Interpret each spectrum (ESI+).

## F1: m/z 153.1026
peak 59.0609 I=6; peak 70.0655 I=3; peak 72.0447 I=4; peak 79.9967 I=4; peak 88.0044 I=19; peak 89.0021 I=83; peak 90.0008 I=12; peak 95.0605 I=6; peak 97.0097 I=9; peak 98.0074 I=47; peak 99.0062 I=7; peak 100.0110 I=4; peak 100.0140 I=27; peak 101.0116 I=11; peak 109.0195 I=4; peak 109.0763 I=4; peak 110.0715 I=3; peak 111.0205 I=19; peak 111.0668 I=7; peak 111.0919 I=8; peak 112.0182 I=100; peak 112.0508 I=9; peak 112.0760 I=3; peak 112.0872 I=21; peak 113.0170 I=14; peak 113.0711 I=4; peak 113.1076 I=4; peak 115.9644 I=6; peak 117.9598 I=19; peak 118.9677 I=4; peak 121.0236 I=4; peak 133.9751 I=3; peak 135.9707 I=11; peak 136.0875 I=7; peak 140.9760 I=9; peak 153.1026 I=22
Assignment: Fragments with one fitting formula: 112.0872 C5H10N3+, 111.0919 C6H11N2+, 111.0668 C4H7N4+, 95.0605 C5H7N2+, 59.0609 C2H7N2+. Observed at 448 s.

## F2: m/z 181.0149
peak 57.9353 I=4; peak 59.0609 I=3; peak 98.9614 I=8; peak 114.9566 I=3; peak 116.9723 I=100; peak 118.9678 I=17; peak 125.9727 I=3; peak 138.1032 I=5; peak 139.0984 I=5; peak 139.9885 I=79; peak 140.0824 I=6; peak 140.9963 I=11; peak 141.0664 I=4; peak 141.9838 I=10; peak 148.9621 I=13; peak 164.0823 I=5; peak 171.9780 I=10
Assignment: Reads as inorganic or metal-containing ion. Confidence 0.80. Observed at 450 s.

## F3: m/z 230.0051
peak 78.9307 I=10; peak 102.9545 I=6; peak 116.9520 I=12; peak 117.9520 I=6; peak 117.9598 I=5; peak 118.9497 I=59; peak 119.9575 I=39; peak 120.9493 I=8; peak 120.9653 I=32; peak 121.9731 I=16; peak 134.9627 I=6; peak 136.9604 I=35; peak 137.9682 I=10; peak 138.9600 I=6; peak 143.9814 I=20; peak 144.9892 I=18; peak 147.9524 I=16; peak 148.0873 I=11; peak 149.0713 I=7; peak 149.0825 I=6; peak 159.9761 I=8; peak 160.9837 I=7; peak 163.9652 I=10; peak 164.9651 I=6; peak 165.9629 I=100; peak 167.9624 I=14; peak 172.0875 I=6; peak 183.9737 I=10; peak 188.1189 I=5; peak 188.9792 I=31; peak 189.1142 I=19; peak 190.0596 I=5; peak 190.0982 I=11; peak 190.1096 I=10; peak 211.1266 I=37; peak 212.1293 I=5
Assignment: Reads as inorganic or metal-containing ion. Confidence 0.80. Observed at 451 s.

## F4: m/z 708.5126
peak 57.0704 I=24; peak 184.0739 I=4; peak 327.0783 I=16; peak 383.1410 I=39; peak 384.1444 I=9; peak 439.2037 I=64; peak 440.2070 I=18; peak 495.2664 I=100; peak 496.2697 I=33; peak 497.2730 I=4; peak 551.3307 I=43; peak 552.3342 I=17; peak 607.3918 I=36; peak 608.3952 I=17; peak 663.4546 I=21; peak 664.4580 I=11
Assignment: Losses from the precursor: C2H7N to 663.4546. Fragments with one fitting formula: 57.0704 C4H9+. Candidate ion formulas, none certain: C44H71NO4P+ (63% of fragment height). Observed at 453 s.

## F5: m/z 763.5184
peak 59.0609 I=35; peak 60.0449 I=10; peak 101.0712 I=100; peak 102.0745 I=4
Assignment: Fragments with one fitting formula: 101.0712 C4H9N2O+, 60.0449 C2H6NO+, 59.0609 C2H7N2+. Observed at 454 s.

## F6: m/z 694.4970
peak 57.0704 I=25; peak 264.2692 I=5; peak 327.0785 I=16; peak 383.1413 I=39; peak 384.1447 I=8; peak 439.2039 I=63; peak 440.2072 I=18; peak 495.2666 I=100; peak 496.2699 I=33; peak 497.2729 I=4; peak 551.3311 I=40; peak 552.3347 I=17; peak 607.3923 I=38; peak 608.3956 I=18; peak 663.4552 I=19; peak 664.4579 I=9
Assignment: Losses from the precursor: CH5N to 663.4552. Fragments with one fitting formula: 57.0704 C4H9+. Candidate ion formulas, none certain: C43H69NO4P+ (64% of fragment height). Observed at 454 s.

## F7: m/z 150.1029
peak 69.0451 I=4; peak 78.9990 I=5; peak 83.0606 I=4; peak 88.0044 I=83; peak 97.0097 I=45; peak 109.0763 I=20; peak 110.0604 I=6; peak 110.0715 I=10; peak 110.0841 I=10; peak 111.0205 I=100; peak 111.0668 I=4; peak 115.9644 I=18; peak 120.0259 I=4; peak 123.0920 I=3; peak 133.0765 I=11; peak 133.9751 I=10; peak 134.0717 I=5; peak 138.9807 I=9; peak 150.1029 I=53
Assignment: Ion formula probably C8H12N3+. May be an in-source fragment. Some main peaks are unassigned, so the spectrum may be mixed. Observed at 457 s.

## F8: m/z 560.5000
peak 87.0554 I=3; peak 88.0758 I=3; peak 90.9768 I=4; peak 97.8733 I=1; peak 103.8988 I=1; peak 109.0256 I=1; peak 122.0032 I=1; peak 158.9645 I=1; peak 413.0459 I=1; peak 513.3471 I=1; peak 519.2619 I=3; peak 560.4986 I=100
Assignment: Fragments with one fitting formula: 88.0758 C4H10NO+, 87.0554 C3H7N2O+. Observed at 458 s.

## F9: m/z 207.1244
peak 58.0657 I=12 <C3H8N+>; peak 59.0609 I=24 <C2H7N2+>; peak 83.0606 I=18 <C4H7N2+>; peak 107.0606 I=15 <C6H7N2+>; peak 115.9644 I=100; peak 117.9599 I=23; peak 123.0921 I=10 <C7H11N2+>; peak 124.0874 I=50 <C6H10N3+>; peak 125.0714 I=14 <C6H9N2O+>; peak 125.0827 I=23 <C5H9N4+>; peak 133.9751 I=32; peak 135.9707 I=10; peak 148.0874 I=34 <C8H10N3+>; peak 149.0604 I=10; peak 149.0714 I=45 <C8H9N2O+>; peak 149.0826 I=23 <C7H9N4+>; peak 149.1078 I=16 <C9H13N2+>; peak 150.0667 I=23 <C7H8N3O+>; peak 150.1030 I=22 <C8H12N3+>; peak 156.9908 I=21; peak 162.1027 I=8 <C9H12N3+>; peak 164.1187 I=17 <C9H14N3+>; peak 165.0777 I=11 <C7H9N4O+>; peak 165.1033 I=14 <C9H13N2O+>; peak 165.1138 I=84 <C8H13N4+>; peak 166.0979 I=80 <C8H12N3O+>; peak 166.1089 I=20; peak 166.1342 I=15; peak 167.0818 I=19; peak 167.0931 I=34 <C7H11N4O+>; peak 167.1183 I=8 <C9H15N2O+>; peak 184.0020 I=13; peak 189.1141 I=8 <C10H13N4+>; peak 190.0982 I=50 <C10H12N3O+>; peak 191.0935 I=20 <C9H11N4O+>; peak 207.1245 I=76 <C10H15N4O+ (precursor)>
Assignment: Composition C10H15N4O+; not identified further. Another ion of the same compound would help confirm this. Confidence 0.96. Observed at 459 s.

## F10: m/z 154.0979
peak 55.0548 I=6 <C4H7+>; peak 56.0500 I=5 <C3H6N+>; peak 58.0657 I=5 <C3H8N+>; peak 59.0609 I=41 <C2H7N2+>; peak 60.0449 I=5 <C2H6NO+>; peak 68.0499 I=6 <C4H6N+>; peak 70.0655 I=11 <C4H8N+>; peak 71.0607 I=15 <C3H7N2+>; peak 72.0811 I=15 <C4H10N+>; peak 83.0606 I=7 <C4H7N2+>; peak 85.0762 I=13 <C4H9N2+>; peak 89.0021 I=9; peak 90.0009 I=6; peak 94.0653 I=5 <C6H8N+>; peak 95.0605 I=33 <C5H7N2+>; peak 96.0445 I=5 <C5H6NO+>; peak 96.0809 I=25 <C6H10N+>; peak 97.0650 I=8; peak 97.0762 I=7 <C5H9N2+>; peak 98.0075 I=5; peak 109.0764 I=45 <C6H9N2+>; peak 110.0842 I=7; peak 111.0668 I=7; peak 111.0920 I=18 <C6H11N2+>; peak 112.0183 I=8; peak 112.0509 I=5 <C4H6N3O+>; peak 112.0872 I=100 <C5H10N3+>; peak 113.0170 I=6; peak 113.0712 I=23 <C5H9N2O+>; peak 113.0823 I=6; peak 113.1076 I=54; peak 114.0666 I=4 <C4H8N3O+>; peak 114.0917 I=12 <C6H12NO+>; peak 136.0876 I=44 <C7H10N3+>; peak 137.0716 I=6 <C7H9N2O+>; peak 154.0979 I=63 <C7H12N3O+ (precursor)>
Assignment: Ion C7H12N3O+, likely [M+H]+ of C7H11N3O; structure open. Confidence 0.85. Observed at 460 s.
Structure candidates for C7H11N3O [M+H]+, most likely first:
N-Acetylhistamine, CC(=O)NCCc1c[nH]cn1 (0.17)
other (0.83)

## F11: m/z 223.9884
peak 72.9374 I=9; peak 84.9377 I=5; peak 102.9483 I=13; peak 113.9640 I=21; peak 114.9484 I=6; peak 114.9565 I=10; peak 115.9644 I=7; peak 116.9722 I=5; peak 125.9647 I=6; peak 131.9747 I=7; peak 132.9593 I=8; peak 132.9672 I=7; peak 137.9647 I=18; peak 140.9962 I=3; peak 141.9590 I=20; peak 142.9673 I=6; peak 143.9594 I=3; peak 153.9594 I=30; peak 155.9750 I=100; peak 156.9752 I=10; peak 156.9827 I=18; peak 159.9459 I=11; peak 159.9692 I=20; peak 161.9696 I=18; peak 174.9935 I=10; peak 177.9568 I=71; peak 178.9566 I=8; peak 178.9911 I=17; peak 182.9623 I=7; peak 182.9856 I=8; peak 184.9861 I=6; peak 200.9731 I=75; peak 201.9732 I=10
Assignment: Reads as inorganic or metal-containing ion. Confidence 0.80. Observed at 462 s.

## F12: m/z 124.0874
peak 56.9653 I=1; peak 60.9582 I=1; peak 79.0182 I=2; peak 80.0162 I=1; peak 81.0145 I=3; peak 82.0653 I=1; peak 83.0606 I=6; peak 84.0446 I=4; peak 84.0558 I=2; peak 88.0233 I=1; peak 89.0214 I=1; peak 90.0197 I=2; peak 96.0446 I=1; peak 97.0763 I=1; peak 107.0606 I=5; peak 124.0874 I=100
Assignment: Composition C6H10N3+; not identified further. Observed at 463 s.

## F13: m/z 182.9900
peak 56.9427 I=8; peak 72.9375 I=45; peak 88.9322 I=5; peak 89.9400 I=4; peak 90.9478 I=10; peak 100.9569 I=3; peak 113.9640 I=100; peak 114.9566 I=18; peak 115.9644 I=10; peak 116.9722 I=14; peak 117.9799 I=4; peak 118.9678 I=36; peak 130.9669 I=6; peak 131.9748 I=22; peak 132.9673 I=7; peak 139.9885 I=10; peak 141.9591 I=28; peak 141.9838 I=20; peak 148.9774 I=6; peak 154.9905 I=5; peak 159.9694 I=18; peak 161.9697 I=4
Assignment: Reads as inorganic or metal-containing ion. Confidence 0.80. Observed at 463 s.

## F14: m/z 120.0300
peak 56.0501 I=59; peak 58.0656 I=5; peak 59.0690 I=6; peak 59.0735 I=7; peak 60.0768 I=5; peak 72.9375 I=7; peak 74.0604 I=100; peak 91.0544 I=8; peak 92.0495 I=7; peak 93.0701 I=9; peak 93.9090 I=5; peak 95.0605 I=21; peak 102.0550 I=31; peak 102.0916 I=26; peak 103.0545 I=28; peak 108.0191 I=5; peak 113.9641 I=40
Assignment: No confident match or formula. Observed at 464 s.

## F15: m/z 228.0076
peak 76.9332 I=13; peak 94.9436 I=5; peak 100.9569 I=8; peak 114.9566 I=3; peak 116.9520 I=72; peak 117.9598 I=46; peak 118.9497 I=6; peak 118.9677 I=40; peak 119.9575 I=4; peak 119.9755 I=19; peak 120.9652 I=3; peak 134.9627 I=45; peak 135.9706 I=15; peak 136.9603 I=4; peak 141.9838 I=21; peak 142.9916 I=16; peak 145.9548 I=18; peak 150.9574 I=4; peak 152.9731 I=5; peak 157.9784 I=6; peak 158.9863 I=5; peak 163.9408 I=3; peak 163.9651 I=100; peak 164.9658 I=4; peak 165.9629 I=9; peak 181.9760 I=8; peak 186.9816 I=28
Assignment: Reads as inorganic or metal-containing ion. Confidence 0.80. Observed at 464 s.

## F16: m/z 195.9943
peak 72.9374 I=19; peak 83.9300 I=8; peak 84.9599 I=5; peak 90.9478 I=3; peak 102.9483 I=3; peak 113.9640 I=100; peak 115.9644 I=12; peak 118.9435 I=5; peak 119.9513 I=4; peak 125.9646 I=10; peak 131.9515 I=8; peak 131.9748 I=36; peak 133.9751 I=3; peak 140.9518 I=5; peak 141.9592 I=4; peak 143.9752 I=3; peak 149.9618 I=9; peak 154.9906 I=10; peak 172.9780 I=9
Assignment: Reads as inorganic or metal-containing ion. Confidence 0.80. Observed at 464 s.

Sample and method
Sample origin: Mus musculus
MS platform: Q Exactive
Study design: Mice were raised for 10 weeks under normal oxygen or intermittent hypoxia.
Sample: material: aorta
Data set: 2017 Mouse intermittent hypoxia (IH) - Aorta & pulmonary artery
